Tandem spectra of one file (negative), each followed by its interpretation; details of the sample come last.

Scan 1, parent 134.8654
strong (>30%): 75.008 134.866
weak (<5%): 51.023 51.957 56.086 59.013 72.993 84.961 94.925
No confident match or formula. The spectrum may be mixed. RT = 0.7 min CE 40.

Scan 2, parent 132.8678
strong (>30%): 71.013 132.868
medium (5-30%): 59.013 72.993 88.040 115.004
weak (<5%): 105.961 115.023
Unassigned. RT = 0.7 min CE 40.

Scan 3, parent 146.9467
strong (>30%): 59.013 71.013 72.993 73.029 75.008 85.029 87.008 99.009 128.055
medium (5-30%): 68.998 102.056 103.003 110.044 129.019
No annotation. RT = 0.7 min CE 40.

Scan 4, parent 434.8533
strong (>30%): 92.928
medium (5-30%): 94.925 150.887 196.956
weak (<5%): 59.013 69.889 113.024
Reads as inorganic or metal-containing ion. RT = 0.7 min CE 40.

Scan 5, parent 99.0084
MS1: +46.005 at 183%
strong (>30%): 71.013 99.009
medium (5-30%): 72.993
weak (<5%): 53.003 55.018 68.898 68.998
Ion C4H3O3-, likely [M-H]- of C4H4O3; structure open. RT = 0.7 min CE 40.
Ranked candidates for C4H4O3 [M-H]-: 17% 2-(hydroxymethylidene)propanedial, O=CC(C=O)=CO; 83% none of these
Peak assignments: 71.013 C3H3O2- (loss of CO); 72.993 C2HO3- (loss of C2H2); 99.009 precursor

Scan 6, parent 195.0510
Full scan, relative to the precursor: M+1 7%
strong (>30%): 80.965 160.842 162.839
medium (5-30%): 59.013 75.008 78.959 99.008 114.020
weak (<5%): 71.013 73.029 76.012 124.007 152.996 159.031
Ion C6H11O7-, likely [M-H]- of C6H12O7; structure open. Much of the strong signal is not assigned to this ion. RT = 0.8 min CE 40.

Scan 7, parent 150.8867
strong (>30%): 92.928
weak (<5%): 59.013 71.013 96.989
Reads as inorganic or metal-containing ion. RT = 0.8 min CE 40.

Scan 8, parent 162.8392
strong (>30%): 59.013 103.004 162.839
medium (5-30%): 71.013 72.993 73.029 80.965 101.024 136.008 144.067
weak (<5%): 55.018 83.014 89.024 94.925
No confident match or formula. The spectrum may be mixed. RT = 0.8 min CE 40.

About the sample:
Source: Canis lupus familiaris
Mass spectrometer: Thermo Q Exactive Orbitrap
Material: serum
Run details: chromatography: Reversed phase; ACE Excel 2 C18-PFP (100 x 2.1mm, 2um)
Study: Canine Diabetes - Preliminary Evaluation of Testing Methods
